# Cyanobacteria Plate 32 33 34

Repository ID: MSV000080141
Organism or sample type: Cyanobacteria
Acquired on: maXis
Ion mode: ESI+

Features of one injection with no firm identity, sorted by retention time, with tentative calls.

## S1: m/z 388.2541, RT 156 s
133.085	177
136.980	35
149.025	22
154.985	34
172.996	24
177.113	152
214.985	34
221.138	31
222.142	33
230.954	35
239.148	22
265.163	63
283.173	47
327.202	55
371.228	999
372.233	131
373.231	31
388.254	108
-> Likely Octaethylene glycol, OCCOCCOCCOCCOCCOCCOCCOCCO (C16H34O9, [M+NH4]+). Likely class: Organooxygen compounds.
Structure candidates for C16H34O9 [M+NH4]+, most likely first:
0.88 Octaethylene glycol, OCCOCCOCCOCCOCCOCCOCCOCCO
0.12 not listed
Annotated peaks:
133.085 C6H13O3+
177.113 C8H17O4+
283.173 C12H27O7+
327.202 C14H31O8+ loss of C2H7NO
371.228 C16H35O9+ loss of NH3
388.254 C16H38NO9+ precursor

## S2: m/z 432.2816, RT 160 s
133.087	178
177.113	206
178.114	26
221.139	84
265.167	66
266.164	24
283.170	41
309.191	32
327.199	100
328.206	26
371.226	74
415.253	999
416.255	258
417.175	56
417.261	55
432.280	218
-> Likely Nonaethylene glycol, OCCOCCOCCOCCOCCOCCOCCOCCOCCO (C18H38O10, [M+NH4]+). Likely class: Organooxygen compounds.
Structure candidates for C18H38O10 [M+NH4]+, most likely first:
0.85 Nonaethylene glycol, OCCOCCOCCOCCOCCOCCOCCOCCOCCO
0.15 not listed
Annotated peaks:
133.087 C6H13O3+
177.113 C8H17O4+
221.139 C10H21O5+
327.199 C14H31O8+
371.226 C16H35O9+ loss of C2H7NO
415.253 C18H39O10+ loss of NH3
432.280 C18H42NO10+ precursor

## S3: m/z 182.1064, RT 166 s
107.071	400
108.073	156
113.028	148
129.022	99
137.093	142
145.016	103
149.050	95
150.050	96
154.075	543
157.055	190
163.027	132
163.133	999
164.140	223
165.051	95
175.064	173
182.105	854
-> Precursor loses C2H4 to 154.075.

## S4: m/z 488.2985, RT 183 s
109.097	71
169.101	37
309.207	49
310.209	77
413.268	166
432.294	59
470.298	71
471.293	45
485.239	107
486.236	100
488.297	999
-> Likely formula C26H43NO6 ([M+Na]+, ion C26H43NNaO6+).

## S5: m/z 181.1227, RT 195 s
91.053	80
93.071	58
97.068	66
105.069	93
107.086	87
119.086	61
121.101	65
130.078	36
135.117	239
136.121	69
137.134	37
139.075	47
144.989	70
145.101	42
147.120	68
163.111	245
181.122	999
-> Likely Dihydroactinidiolide, CC1(C)CCCC2(C)OC(=O)C=C12 (C11H16O2, [M+H]+). Likely class: Benzofurans.
Structure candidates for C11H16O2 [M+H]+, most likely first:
0.79 Dihydroactinidiolide, CC1(C)CCCC2(C)OC(=O)C=C12
0.21 not listed
Annotated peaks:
105.069 C8H9+ loss of C3H8O2
107.086 C8H11+ loss of C3H6O2
119.086 C9H11+ loss of C2H6O2
121.101 C9H13+ loss of C2H4O2
130.078 C10H10+•
135.117 C10H15+ loss of CH2O2
139.075 C8H11O2+ loss of C3H6
145.101 C11H13+ loss of 2 H2O
163.111 C11H15O+ loss of H2O
181.122 C11H17O2+ precursor

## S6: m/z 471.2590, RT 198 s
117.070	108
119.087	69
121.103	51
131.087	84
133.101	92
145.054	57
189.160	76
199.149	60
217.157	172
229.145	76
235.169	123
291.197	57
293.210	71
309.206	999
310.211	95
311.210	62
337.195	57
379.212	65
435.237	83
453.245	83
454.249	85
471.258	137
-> Ion formula probably C24H39O9+.
Annotated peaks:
117.070 C9H9+
133.101 C10H13+
199.149 C15H19+
217.157 C15H21O+
229.145 C12H21O4+
235.169 C15H23O2+
291.197 C18H27O3+
293.210 C18H29O3+
309.206 C18H29O4+
379.212 C21H31O6+ loss of C3H8O3
435.237 C24H35O7+ loss of 2 H2O
453.245 C24H37O8+ loss of H2O
471.258 C24H39O9+ precursor

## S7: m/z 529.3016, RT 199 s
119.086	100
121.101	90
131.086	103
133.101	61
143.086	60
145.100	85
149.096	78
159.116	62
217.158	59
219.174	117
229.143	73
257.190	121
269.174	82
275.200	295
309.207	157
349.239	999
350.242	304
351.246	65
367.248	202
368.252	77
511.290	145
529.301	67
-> Likely formula C27H44O10 ([M+H]+, ion C27H45O10+).
Annotated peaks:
119.086 C9H11+
121.101 C9H13+
131.086 C10H11+
133.101 C10H13+
143.086 C11H11+
145.100 C11H13+
149.096 C10H13O+
159.116 C12H15+
217.158 C15H21O+
219.174 C15H23O+
229.143 C12H21O4+
257.190 C18H25O+
269.174 C15H25O4+
275.200 C18H27O2+
309.207 C18H29O4+
349.239 C21H33O4+
367.248 C21H35O5+
511.290 C27H43O9+ loss of H2O
529.301 C27H45O10+ precursor

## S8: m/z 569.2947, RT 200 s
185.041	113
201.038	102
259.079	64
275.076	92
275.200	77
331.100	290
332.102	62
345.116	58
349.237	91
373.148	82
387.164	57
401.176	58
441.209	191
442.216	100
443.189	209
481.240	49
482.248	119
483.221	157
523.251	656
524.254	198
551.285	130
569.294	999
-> Ion formula probably C27H46NaO11+. Another ion of the same compound would help confirm this.
Annotated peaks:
185.041 C6H10NaO5+
201.038 C6H10NaO6+
259.079 C9H16NaO7+
275.076 C11H15O8+
275.200 C18H27O2+
331.100 C12H20NaO9+
401.176 C17H30NaO9+
523.251 C25H40NaO10+ loss of C2H6O
551.285 C27H44NaO10+ loss of H2O
569.294 C27H46NaO11+ precursor

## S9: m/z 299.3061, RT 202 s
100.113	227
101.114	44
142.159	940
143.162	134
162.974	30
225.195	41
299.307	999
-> Tentatively N,N-dibutyl-2-(dibutylamino)acetamide, CCCCN(CCCC)CC(=O)N(CCCC)CCCC (C18H38N2O, [M+H]+). Likely class: Carboxylic acids and derivatives.
Structure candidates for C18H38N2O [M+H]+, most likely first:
0.54 N,N-dibutyl-2-(dibutylamino)acetamide, CCCCN(CCCC)CC(=O)N(CCCC)CCCC
0.46 not listed
Annotated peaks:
100.113 C6H14N+
142.159 C9H20N+
299.307 C18H39N2O+ precursor

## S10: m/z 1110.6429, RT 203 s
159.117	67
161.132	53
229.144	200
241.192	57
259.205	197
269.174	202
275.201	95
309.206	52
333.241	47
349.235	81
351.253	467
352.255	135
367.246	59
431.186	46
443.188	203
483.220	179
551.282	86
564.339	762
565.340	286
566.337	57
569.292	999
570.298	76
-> By mass alone: 161.132 C12H17+, 159.117 C12H15+.

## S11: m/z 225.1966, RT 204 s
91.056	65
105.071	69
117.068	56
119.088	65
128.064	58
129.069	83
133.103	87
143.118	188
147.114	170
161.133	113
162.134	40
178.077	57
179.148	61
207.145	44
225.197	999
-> Ion formula probably C13H25N2O+.

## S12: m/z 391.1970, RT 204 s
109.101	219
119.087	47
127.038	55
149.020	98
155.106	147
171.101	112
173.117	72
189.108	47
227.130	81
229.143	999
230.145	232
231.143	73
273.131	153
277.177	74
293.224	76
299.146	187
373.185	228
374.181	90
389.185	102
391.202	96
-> Precursor loses H2O to 373.185, C6H10O5 to 229.143. By mass alone: 109.101 C8H13+.

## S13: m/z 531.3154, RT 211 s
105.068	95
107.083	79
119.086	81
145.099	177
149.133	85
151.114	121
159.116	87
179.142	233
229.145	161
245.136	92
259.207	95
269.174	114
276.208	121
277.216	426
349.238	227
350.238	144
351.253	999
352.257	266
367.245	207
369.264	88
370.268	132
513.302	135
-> Ion formula probably C27H47O10+.
Annotated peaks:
119.086 C9H11+
149.133 C11H17+
179.142 C12H19O+
259.207 C18H27O+
269.174 C15H25O4+
276.208 C18H28O2+•
277.216 C18H29O2+
349.238 C21H33O4+
351.253 C21H35O4+
367.245 C21H35O5+
369.264 C21H37O5+

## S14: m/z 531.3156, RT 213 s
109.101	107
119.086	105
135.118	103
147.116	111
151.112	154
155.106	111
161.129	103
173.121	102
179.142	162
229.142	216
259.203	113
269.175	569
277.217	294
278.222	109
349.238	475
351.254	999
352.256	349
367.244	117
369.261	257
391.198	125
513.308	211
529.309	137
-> Precursor loses C6H10O5 to 369.261, C6H12O6 to 351.254. By mass alone: 151.112 C10H15O+, 147.116 C11H15+, 135.118 C10H15+, 119.086 C9H11+, 109.101 C8H13+.

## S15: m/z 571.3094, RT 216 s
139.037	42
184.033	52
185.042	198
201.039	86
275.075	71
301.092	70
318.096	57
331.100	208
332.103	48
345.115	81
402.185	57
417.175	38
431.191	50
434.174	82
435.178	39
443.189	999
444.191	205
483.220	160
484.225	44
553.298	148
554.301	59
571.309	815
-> Precursor loses H2O to 553.298.

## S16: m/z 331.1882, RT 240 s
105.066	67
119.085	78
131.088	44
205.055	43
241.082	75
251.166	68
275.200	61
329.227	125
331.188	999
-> Ion formula probably C18H28NaO4+.

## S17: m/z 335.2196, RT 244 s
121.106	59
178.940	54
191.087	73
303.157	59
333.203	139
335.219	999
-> Likely formula C18H32O4 ([M+Na]+, ion C18H32NaO4+).

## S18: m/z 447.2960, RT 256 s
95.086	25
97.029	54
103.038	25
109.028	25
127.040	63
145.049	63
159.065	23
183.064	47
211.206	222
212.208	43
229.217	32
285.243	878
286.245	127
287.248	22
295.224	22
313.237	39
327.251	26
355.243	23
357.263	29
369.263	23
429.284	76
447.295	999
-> Tentatively the lipid MGMG 14:0 (C23H44O9, [M+H-H2O]+).
Annotated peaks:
97.029 C5H5O2+
145.049 C6H9O4+
183.064 C9H11O4+
211.206 C14H27O+
285.243 C17H33O3+
313.237 C18H33O4+
429.284 C23H41O7+ loss of H2O
447.295 C23H43O8+ precursor

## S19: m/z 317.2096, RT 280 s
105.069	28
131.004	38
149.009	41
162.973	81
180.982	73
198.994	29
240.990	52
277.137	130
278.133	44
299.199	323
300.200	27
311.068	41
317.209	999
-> Ion formula probably C18H30NaO3+.

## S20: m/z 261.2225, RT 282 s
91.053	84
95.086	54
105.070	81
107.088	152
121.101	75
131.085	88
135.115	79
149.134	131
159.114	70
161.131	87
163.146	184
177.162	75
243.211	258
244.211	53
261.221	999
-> Ion formula probably C18H29O+. May be an in-source fragment.

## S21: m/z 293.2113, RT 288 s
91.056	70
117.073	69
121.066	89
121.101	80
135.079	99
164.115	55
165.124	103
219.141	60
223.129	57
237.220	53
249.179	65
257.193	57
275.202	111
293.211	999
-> Ion formula probably C18H29O3+.

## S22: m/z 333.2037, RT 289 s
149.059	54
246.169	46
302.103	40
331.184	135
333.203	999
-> Composition C18H30NaO4+; not identified further. A better scan would help confirm this.
